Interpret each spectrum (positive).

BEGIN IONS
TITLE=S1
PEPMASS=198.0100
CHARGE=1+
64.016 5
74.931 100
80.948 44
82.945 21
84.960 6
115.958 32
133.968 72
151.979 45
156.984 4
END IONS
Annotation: Likely inorganic or metal-containing ion. Retention time: 366 s.

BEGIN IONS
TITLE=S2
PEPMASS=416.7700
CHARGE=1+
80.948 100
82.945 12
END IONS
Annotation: Likely inorganic or metal-containing ion. Retention time: 367 s.

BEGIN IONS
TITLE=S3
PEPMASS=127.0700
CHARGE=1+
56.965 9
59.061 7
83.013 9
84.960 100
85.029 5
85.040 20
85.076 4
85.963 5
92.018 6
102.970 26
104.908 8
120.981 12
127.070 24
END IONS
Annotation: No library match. Formula: undetermined. Retention time: 367 s.

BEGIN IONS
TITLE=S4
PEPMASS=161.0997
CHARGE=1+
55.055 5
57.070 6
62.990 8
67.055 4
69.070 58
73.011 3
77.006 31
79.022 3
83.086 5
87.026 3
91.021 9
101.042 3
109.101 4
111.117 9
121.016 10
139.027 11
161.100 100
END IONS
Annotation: Likely formula C8H16OS ([M+H]+, ion C8H17OS+). Retention time: 368 s.
Candidates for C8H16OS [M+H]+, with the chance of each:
- 1-sulfinyloctane, CCCCCCCC=S=O: 0.22
- 3-butyl-1-oxido-2,3,4,5-tetrahydrothiophen-1-ium, CCCCC1CC[S+]([O-])C1: 0.04
- 2,4,6-trimethylthiane 1-oxide, CC1CC(C)S(=O)C(C)C1: 0.04
- not listed: 0.70

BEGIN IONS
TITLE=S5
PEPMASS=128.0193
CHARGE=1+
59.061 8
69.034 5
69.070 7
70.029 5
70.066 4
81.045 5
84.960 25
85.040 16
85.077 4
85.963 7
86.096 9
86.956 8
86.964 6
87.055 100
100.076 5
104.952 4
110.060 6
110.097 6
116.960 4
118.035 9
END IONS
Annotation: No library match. Formula: undetermined. Retention time: 372 s.

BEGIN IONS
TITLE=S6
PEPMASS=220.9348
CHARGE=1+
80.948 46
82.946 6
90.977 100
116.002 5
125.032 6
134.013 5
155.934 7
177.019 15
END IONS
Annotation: Likely inorganic or metal-containing ion. Retention time: 372 s.

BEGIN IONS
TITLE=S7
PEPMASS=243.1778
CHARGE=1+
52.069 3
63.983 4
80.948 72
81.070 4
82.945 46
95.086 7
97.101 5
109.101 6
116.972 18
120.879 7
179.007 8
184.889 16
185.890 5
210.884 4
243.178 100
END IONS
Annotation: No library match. Formula: undetermined. Small ions: 109.101 C8H13+, 97.101 C7H13+, 95.086 C7H11+, 81.070 C6H9+. Retention time: 377 s.

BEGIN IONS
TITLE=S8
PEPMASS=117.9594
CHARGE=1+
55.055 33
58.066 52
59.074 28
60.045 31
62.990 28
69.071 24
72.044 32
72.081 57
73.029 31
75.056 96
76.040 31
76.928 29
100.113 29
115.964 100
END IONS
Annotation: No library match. Formula: undetermined. Retention time: 377 s.

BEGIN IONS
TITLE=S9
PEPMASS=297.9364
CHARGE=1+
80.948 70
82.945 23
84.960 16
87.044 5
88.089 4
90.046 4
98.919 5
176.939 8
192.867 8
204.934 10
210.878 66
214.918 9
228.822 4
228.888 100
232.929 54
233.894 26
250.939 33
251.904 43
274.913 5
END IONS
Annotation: Likely inorganic or metal-containing ion. Retention time: 378 s.

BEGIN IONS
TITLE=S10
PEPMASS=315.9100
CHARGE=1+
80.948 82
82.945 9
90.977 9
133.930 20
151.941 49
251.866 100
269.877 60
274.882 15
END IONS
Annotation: Likely inorganic or metal-containing ion. Retention time: 380 s.

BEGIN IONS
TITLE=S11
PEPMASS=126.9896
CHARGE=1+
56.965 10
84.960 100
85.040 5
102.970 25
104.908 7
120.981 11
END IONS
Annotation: Likely inorganic or metal-containing ion. Retention time: 387 s.

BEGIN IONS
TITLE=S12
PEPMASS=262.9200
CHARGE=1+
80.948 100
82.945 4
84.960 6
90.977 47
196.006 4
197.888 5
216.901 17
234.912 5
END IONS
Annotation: Likely inorganic or metal-containing ion. Retention time: 389 s.

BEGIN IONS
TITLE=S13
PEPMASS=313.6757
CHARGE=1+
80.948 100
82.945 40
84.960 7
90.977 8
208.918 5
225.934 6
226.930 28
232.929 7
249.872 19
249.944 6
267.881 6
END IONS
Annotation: Likely inorganic or metal-containing ion. Retention time: 392 s.

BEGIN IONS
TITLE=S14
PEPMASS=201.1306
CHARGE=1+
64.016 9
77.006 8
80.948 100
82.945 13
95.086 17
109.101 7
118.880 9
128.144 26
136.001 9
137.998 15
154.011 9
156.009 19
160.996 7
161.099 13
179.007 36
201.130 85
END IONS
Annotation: Fragments: 161.099 C8H17OS+, 109.101 C8H13+, 95.086 C7H11+, 77.006 C2H5OS+. Tentative composition C11H21OS+. Some main peaks are unassigned, so the spectrum may be mixed. Retention time: 394 s.

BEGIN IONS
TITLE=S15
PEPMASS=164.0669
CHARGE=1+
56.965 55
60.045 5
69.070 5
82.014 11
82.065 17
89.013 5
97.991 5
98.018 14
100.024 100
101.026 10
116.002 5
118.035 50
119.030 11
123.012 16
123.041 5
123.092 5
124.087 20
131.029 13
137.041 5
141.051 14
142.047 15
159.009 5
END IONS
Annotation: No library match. Formula: undetermined. Small ions: 82.065 C5H8N+, 69.070 C5H9+. Retention time: 396 s.

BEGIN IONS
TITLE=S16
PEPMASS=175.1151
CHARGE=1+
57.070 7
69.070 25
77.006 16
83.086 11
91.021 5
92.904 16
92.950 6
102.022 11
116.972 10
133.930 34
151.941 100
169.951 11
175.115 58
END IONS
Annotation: Peaks explained: 91.021 C3H7OS+, 83.086 C6H11+, 77.006 C2H5OS+, 69.070 C5H9+, 57.070 C4H9+. Tentative composition C9H19OS+. Some main peaks are unassigned, so the spectrum may be mixed. Retention time: 396 s.

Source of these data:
Source given for the study: environmental samples
Acquired on: Q Exactive
Preparation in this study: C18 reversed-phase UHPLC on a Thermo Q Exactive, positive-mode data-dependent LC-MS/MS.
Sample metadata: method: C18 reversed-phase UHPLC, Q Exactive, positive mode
Project: EMP 500 Metabolomics
Accession: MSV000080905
